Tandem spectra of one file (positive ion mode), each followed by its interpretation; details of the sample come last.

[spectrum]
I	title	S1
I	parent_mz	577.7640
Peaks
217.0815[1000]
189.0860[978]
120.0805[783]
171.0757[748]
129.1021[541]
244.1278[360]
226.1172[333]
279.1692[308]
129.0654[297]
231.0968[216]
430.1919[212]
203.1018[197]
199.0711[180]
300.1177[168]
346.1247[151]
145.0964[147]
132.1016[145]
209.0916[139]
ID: By mass alone: 171.0757 C7H11N2O3+, 145.0964 C6H13N2O2+, 132.1016 C6H14NO2+, 129.1021 C6H13N2O+, 129.0654 C5H9N2O2+, 120.0805 C8H10N+. It comes off at 3.0 min.

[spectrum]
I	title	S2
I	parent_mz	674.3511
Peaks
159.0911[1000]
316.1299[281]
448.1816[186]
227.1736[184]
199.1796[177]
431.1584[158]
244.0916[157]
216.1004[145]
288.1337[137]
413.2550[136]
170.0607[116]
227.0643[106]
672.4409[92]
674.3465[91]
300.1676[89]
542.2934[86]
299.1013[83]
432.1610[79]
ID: By mass alone: 159.0911 C10H11N2+. It comes off at 3.5 min.

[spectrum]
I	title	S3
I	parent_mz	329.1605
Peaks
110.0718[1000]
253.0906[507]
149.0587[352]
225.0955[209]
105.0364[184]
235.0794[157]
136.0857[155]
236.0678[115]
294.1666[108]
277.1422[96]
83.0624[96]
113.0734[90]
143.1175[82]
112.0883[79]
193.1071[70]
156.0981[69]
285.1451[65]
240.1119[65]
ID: By mass alone: 143.1175 C7H15N2O+, 136.0857 C7H10N3+. It comes off at 3.2 min.

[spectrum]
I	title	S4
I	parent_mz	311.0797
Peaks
156.0761[1000] C6H10N3O2+ from *Nc1cc(OC)nc(OC)n1
108.0443[457] C6H6NO+
156.0107[251] C6H6NO2S+ from *S(=O)(=O)c1ccc(N)cc1
311.0798[164] C12H15N4O4S+ (precursor)
245.1024[156] C12H13N4O2+ (loss of H2O2S)
154.0603[146] C6H8N3O2+ from *Nc1cc(OC)nc(OC)n1
173.0575[137] C9H7N3O+•
92.0501[97] C6H6N+ from *c1ccc(N)cc1
218.0226[97] C6H8N3O4S+ from *S(=O)(=O)Nc1cc(OC)nc(OC)n1
230.0788[70]
157.0785[70]
141.0532[63]
155.0680[62]
127.0489[41] C5H7N2O2+
ID: Likely Sulfadimethoxine, COc1cc(NS(=O)(=O)c2ccc(N)cc2)nc(OC)n1 (C12H14N4O4S, [M+H]+). Likely class: Benzene and substituted derivatives. Estimated probability 0.78. It comes off at 3.8 min.
Structure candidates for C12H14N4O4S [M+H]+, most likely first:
  Sulfadimethoxine, COc1cc(NS(=O)(=O)c2ccc(N)cc2)nc(OC)n1: 0.78
  sulphamoprine, COc1cc(OC)nc(NS(=O)(=O)c2ccc(N)cc2)n1: 0.09
  Sulfadoxine, COc1ncnc(NS(=O)(=O)c2ccc(N)cc2)c1OC: 0.05
  none of these: 0.08

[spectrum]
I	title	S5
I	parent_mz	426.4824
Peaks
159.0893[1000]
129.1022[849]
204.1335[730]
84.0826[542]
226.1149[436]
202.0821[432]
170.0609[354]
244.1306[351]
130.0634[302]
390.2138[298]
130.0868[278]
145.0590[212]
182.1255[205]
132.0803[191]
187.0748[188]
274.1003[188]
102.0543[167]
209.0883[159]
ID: By mass alone: 132.0803 C9H10N+, 129.1022 C6H13N2O+, 102.0543 C4H8NO2+. It comes off at 3.1 min.

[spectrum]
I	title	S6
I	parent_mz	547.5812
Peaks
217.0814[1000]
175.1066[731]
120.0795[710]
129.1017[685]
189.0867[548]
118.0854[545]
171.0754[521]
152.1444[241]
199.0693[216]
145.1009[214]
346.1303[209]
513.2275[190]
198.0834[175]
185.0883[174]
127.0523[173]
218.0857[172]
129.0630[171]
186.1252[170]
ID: By mass alone: 171.0754 C7H11N2O3+, 145.1009 C11H13+, 120.0795 C8H10N+, 118.0854 C5H12NO2+. It comes off at 3.2 min.

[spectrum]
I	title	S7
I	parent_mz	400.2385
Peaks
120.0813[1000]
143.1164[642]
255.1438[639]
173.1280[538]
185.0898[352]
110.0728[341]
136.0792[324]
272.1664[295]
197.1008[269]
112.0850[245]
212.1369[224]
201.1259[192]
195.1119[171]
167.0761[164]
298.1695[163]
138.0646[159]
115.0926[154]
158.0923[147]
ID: By mass alone: 173.1280 C8H17N2O2+. It comes off at 3.4 min.

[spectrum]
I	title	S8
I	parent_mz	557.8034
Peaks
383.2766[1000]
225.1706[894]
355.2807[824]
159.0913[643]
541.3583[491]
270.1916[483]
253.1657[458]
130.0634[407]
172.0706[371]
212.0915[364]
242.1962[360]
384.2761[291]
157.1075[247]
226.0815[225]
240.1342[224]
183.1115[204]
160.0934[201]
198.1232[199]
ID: By mass alone: 172.0706 C6H10N3O3+, 159.0913 C10H11N2+, 157.1075 C6H13N4O+. It comes off at 3.7 min.

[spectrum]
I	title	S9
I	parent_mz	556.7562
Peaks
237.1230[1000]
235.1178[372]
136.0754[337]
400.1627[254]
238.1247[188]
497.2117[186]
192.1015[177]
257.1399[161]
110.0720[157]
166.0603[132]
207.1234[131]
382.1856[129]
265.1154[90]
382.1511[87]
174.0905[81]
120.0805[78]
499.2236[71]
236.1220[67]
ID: By mass alone: 136.0754 C8H10NO+, 120.0805 C8H10N+. It comes off at 3.6 min.

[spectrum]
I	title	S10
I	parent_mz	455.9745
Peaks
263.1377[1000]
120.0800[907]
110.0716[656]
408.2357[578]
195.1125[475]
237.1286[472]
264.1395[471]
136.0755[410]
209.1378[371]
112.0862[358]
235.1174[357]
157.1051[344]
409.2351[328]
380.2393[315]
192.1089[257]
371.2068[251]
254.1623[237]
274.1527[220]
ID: By mass alone: 136.0755 C8H10NO+, 120.0800 C8H10N+, 112.0862 C5H10N3+. It comes off at 3.5 min.

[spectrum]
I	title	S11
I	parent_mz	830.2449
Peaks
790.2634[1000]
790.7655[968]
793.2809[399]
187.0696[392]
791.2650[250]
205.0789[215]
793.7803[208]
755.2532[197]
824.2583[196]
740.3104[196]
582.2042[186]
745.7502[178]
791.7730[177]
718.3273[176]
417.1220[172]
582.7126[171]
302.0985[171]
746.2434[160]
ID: Unassigned. It comes off at 3.0 min.

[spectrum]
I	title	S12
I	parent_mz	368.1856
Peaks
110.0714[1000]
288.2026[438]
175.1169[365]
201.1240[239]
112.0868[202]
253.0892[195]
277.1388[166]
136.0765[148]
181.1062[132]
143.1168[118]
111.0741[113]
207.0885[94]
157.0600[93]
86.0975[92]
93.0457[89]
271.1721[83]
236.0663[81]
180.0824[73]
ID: By mass alone: 157.0600 C6H9N2O3+. It comes off at 3.4 min.

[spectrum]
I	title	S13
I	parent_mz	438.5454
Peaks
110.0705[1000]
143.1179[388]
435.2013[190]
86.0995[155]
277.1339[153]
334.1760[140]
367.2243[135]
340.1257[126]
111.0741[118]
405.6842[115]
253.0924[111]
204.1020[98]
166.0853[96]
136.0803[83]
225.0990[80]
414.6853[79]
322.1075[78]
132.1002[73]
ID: By mass alone: 143.1179 C7H15N2O+, 110.0705 C5H8N3+. It comes off at 3.2 min.

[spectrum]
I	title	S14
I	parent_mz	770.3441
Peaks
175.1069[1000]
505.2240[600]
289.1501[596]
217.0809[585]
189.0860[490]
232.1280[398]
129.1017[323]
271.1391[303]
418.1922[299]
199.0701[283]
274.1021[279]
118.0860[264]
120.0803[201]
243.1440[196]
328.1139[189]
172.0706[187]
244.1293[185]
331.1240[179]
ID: By mass alone: 172.0706 C6H10N3O3+, 129.1017 C6H13N2O+, 120.0803 C8H10N+, 118.0860 C5H12NO2+. It comes off at 3.2 min.

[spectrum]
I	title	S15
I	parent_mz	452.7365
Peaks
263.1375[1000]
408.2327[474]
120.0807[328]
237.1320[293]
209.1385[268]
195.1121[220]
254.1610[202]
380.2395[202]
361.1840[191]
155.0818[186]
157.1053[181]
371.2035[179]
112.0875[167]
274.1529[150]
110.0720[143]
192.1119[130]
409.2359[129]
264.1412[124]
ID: By mass alone: 120.0807 C8H10N+. It comes off at 3.5 min.

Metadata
Sample origin: Mus musculus
Instrument: impact
Method: C18 RP-UHPLC, Bruker Maxis Impact, positive ESI
Health: colorectal cancer
Material: caecum tissue
Extract: methanol-water (1:1)
Study: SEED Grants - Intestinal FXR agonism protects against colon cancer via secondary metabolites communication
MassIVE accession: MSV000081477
